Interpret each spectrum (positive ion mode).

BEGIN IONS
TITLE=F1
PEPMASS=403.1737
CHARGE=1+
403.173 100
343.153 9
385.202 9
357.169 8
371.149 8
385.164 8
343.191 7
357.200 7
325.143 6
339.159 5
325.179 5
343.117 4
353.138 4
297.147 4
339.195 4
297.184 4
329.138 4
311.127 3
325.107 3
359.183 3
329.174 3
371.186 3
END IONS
C22H27O7+; most likely C22H26O7 as [M+H]+. No structure assigned. It comes off at 6.8 min.

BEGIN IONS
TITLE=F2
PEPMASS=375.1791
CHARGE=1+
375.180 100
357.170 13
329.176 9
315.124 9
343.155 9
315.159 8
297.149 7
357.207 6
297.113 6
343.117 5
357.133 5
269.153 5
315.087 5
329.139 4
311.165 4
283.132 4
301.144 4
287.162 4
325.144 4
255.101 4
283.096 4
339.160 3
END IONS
Best ion formula, uncertain: C21H27O6+. It comes off at 6.8 min.

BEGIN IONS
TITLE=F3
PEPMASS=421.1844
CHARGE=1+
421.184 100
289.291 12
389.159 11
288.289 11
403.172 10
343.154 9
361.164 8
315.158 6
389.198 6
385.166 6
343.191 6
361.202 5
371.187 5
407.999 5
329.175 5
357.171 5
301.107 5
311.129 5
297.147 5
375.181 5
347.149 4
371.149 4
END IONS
Best ion formula, uncertain: C22H29O8+. It comes off at 6.8 min.

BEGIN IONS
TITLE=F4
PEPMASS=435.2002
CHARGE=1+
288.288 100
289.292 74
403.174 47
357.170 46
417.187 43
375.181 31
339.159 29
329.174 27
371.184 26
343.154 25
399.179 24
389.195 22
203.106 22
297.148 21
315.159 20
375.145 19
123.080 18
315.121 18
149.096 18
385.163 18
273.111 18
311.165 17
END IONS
Mass differences fit 2 H2O to 399.179, CH2O2 + H2O to 371.184. Small ions: 149.096 C10H13O+, 123.080 C8H11O+. Formula: undetermined. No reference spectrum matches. It comes off at 6.9 min.

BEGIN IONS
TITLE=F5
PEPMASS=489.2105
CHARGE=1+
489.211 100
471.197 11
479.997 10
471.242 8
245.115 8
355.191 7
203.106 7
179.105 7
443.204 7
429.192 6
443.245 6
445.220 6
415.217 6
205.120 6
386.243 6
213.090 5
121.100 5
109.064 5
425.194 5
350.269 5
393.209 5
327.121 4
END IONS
Best ion formula, uncertain: C26H33O9+. It comes off at 6.9 min.

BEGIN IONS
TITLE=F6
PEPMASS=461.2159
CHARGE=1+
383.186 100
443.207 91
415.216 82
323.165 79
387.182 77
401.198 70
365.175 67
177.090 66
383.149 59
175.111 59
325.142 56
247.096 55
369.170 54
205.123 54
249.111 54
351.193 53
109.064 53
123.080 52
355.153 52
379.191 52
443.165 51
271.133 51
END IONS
The ion is C25H33O8+. It comes off at 6.9 min.

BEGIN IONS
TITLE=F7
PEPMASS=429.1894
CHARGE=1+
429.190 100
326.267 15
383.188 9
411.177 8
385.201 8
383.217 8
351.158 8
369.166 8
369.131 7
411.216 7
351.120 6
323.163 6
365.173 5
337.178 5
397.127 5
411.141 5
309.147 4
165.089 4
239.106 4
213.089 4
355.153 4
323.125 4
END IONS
Best ion formula, uncertain: C24H29O7+. A better scan would help confirm this. It comes off at 6.9 min.

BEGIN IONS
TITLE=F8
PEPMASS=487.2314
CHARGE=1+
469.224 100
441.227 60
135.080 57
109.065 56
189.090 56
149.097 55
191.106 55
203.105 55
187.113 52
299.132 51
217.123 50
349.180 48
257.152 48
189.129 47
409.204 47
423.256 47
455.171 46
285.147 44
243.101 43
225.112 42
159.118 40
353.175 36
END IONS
Best ion formula, uncertain: C27H35O8+. It comes off at 7.0 min.

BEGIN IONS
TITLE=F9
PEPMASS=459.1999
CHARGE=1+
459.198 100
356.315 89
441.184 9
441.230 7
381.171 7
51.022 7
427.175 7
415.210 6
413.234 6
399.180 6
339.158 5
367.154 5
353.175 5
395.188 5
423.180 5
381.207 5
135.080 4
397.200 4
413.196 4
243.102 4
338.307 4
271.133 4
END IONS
Best ion formula, uncertain: C25H31O8+. A better scan would help confirm this. It comes off at 7.1 min.

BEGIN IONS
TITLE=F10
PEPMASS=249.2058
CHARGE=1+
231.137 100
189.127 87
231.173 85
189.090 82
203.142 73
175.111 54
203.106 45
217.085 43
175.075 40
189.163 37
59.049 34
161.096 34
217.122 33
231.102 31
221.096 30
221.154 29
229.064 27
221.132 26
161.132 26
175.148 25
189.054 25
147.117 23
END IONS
Small ions: 59.049 C3H7O+. Formula: undetermined. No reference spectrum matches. It comes off at 7.2 min.

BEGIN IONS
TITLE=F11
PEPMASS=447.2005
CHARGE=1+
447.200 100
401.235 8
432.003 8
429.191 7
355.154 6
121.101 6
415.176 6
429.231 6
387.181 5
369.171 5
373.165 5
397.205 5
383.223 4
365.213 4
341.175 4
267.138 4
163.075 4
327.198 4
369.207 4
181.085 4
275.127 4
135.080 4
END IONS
C24H31O8+; most likely C24H30O8 as [M+H]+. No structure assigned. It comes off at 7.2 min.

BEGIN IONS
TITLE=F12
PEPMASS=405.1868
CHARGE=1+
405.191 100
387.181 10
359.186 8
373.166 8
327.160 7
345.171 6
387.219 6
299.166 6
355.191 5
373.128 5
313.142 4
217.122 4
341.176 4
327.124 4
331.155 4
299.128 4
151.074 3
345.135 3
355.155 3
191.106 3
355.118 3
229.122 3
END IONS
Formula: undetermined. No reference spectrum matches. It comes off at 7.3 min.

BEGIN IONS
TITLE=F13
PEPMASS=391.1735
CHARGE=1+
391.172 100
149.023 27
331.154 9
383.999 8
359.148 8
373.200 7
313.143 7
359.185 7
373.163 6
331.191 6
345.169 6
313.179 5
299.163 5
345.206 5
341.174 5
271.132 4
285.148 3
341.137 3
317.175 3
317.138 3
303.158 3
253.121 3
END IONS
C21H27O7+; most likely C21H26O7 as [M+H]+. No structure assigned. A better scan would help confirm this. It comes off at 7.3 min.
Fragment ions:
  m/z 149.023 C8H5O3+
  m/z 253.121 C17H17O2+
  m/z 271.132 C17H19O3+
  m/z 285.148 C18H21O3+
  m/z 299.163 C19H23O3+
  m/z 303.158 C18H23O4+
  m/z 313.143 C19H21O4+
  m/z 313.179 C20H25O3+
  m/z 317.138 C18H21O5+
  m/z 341.137 C20H21O5+
  m/z 345.169 C20H25O5+
  m/z 359.148 C20H23O6+
  m/z 373.163 C21H25O6+
  m/z 391.172 C21H27O7+ precursor

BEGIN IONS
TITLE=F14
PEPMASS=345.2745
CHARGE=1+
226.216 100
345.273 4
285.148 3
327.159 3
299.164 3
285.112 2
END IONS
Ranked ion formulas (unconfirmed): C18H37N2O4+ (score 0.24, explains 34%). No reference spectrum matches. It comes off at 7.3 min.

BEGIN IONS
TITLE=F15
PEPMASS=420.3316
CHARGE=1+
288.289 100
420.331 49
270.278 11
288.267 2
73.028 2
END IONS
Best ion formula, uncertain: C22H46NO6+. It comes off at 7.4 min.
Fragment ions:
  m/z 270.278 C17H36NO+
  m/z 288.289 C17H38NO2+
  m/z 420.331 C22H46NO6+ precursor

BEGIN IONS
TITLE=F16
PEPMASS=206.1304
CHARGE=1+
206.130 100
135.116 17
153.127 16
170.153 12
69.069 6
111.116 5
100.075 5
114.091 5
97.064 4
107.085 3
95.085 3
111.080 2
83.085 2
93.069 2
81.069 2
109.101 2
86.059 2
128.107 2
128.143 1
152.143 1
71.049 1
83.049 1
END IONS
Best ion formula, uncertain: C10H21ClNO+. It comes off at 7.6 min.
Fragment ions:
  m/z 69.069 C5H9+
  m/z 81.069 C6H9+
  m/z 83.085 C6H11+
  m/z 86.059 C4H8NO+
  m/z 93.069 C7H9+
  m/z 95.085 C7H11+
  m/z 97.064 C6H9O+
  m/z 100.075 C5H10NO+
  m/z 107.085 C8H11+
  m/z 109.101 C8H13+
  m/z 111.080 C7H11O+
  m/z 111.116 C8H15+
  m/z 114.091 C6H12NO+
  m/z 128.107 C7H14NO+
  m/z 128.143 C8H18N+
  m/z 152.143 C10H18N+
  m/z 170.153 C10H20NO+
  m/z 206.130 C10H21ClNO+ precursor

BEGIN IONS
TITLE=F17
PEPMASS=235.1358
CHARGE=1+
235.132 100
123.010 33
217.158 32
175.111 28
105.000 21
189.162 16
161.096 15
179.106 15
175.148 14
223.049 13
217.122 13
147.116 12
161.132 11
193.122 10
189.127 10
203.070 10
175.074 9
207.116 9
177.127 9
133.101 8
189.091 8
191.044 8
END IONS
Formula: undetermined. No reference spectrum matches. It comes off at 7.8 min.

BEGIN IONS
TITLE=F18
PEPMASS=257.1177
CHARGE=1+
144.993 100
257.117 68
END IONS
Best ion formula, uncertain: C11H22NaO3S+. It comes off at 7.8 min.
Fragment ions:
  m/z 144.993 C3H6NaO3S+
  m/z 257.117 C11H22NaO3S+ precursor

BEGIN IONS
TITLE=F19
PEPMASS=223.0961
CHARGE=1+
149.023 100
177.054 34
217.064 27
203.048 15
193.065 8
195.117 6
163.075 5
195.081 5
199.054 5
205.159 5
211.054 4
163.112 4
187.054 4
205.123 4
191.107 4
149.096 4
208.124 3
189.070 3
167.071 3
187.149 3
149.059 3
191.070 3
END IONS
Tentatively Diethyl phthalate, CCOC(=O)c1ccccc1C(=O)OCC (C12H14O4, [M+H]+). It comes off at 7.9 min.
Possible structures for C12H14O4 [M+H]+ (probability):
  Diethyl phthalate, CCOC(=O)c1ccccc1C(=O)OCC (0.64)
  not listed (0.36)
Fragment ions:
  m/z 149.023 C8H5O3+
  m/z 163.075 C10H11O2+
  m/z 177.054 C10H9O3+

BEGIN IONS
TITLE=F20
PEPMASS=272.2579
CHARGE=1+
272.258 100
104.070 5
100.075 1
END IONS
C16H34NO2+; most likely C16H33NO2 as [M+H]+. No structure assigned. Class: Carboxylic acids and derivatives. A better scan would help confirm this. It comes off at 8.0 min.
Possible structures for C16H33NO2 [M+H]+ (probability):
  2-(Dodecyldimethylammonio)acetate, CCCCCCCCCCCC[N+](C)(C)CC(=O)[O-] (0.29)
  not listed (0.71)
Fragment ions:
  m/z 100.075 C5H10NO+
  m/z 104.070 C4H10NO2+
  m/z 272.258 C16H34NO2+ precursor

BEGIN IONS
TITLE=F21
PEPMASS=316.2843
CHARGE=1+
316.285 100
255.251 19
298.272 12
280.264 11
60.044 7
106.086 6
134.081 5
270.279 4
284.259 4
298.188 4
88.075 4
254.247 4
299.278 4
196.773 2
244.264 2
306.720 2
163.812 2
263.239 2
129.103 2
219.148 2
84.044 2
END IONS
Mass differences fit H2O to 298.272, CH4O to 284.259, 2 H2O to 280.264, CH2O2 to 270.279. Small ions: 134.081 C5H12NO3+, 106.086 C4H12NO2+, 88.075 C4H10NO+, 84.044 C4H6NO+, 60.044 C2H6NO+. Formula: undetermined. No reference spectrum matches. It comes off at 8.2 min.

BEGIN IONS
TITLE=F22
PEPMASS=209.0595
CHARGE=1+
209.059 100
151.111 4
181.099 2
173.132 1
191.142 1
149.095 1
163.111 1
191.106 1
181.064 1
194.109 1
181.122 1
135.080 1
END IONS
Best ion formula, uncertain: C14H9O2+. It comes off at 8.2 min.

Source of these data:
Instrument: Q Exactive
Run type: blank
Study: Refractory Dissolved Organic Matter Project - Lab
